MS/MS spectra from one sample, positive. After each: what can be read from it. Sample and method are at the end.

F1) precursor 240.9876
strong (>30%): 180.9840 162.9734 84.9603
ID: Likely inorganic or metal-containing ion. It comes off at 134 s.

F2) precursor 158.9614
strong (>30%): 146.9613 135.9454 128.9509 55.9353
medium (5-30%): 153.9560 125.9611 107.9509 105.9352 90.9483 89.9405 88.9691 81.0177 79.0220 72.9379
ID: Likely inorganic or metal-containing ion. It comes off at 134 s.

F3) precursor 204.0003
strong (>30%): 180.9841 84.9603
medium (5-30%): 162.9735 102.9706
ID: Likely inorganic or metal-containing ion. It comes off at 135 s.

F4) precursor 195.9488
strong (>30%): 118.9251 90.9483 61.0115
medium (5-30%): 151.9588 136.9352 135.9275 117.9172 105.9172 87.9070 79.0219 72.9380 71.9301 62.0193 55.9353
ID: Likely inorganic or metal-containing ion. It comes off at 135 s.

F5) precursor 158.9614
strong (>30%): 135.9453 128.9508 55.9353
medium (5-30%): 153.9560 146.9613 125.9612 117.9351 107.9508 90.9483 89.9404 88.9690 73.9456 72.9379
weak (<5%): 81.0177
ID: Likely inorganic or metal-containing ion. It comes off at 136 s.

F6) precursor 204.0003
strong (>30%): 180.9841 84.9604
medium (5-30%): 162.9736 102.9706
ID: Likely inorganic or metal-containing ion. It comes off at 137 s.

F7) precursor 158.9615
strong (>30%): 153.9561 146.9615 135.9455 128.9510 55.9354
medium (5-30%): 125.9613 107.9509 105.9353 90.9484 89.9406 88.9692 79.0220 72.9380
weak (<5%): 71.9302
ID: Likely inorganic or metal-containing ion. It comes off at 139 s.

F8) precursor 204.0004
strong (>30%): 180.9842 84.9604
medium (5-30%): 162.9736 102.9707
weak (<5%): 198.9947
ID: Likely inorganic or metal-containing ion. It comes off at 140 s.

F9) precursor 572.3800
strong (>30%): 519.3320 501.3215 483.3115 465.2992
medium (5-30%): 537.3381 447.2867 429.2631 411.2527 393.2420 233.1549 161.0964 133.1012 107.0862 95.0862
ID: Ion C30H54NO9+, likely [M+NH4]+ of C30H50O9; structure open. It comes off at 141 s.
Peaks: 95.0862: C7H11+; 107.0862: C8H11+; 161.0964: C11H13O+; 233.1549: C15H21O2+; 483.3115: C30H43O5+; 501.3215: C30H45O6+; 519.3320: C30H47O7+

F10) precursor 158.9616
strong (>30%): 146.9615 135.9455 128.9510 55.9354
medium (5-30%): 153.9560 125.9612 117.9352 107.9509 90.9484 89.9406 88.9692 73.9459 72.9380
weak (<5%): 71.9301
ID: Likely inorganic or metal-containing ion. It comes off at 142 s.

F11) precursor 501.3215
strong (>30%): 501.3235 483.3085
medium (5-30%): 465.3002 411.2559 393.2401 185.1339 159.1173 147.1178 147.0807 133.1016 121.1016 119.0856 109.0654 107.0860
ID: The ion is C30H45O6+. It comes off at 142 s.
Peaks: 107.0860: C8H11+; 109.0654: C7H9O+; 119.0856: C9H11+; 121.1016: C9H13+; 147.0807: C10H11O+; 147.1178: C11H15+; 159.1173: C12H15+; 185.1339: C14H17+; 411.2559: C26H35O4+; 465.3002: C30H41O4+; 501.3235: C30H45O6+ precursor
Chance of each structure for C30H44O6 [M+H]+: 0.13 Globostellatic acid L, M, CC(C=CC(O)C(C)(C)O)=CC=CC(C)=C1C(=O)CC2C1(C)CCC1C2(C)CCC(O)C1(C)C(=O)O; 0.03 Toonaciliatavarin A, CC(C)(O)C1OCC(C2CC=C3C2(C)CC(O)C2C3(C)C(=O)CC3C(C)(C)C(=O)C=CC32C)CC1O; 0.84 other

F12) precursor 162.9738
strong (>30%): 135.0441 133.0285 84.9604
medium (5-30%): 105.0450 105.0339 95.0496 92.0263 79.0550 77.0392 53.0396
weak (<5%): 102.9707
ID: Probably not a sample metabolite as such: calcium adduct ion, CaC3H7O3S+. It comes off at 143 s.

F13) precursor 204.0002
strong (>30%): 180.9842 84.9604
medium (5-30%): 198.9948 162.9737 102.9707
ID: Likely inorganic or metal-containing ion. It comes off at 143 s.

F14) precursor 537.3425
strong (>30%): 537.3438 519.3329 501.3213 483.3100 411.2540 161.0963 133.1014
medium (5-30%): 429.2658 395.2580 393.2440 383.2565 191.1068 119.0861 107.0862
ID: Ion C30H49O8+, likely [M+H]+ of C30H48O8; structure open. It comes off at 144 s.
Peaks: 107.0862: C8H11+; 119.0861: C9H11+; 161.0963: C11H13O+; 191.1068: C12H15O2+; 483.3100: C30H43O5+; 501.3213: C30H45O6+; 519.3329: C30H47O7+; 537.3438: C30H49O8+ precursor

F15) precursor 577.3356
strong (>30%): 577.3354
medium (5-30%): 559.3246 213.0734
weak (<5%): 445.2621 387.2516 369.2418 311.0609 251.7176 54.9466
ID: Best ion formula, uncertain: C30H50NaO9+. It comes off at 144 s.
Peaks: 213.0734: C8H14NaO5+; 369.2418: C22H34NaO3+; 387.2516: C22H36NaO4+; 559.3246: C30H48NaO8+; 577.3354: C30H50NaO9+ precursor

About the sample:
Organism: Aglaia simplicifolia
Acquired on: Q Exactive
Sample: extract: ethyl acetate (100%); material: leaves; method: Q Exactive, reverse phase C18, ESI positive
Study: sdiv ecometabolomics toydataset
Keywords: ecometabolomics
Accession: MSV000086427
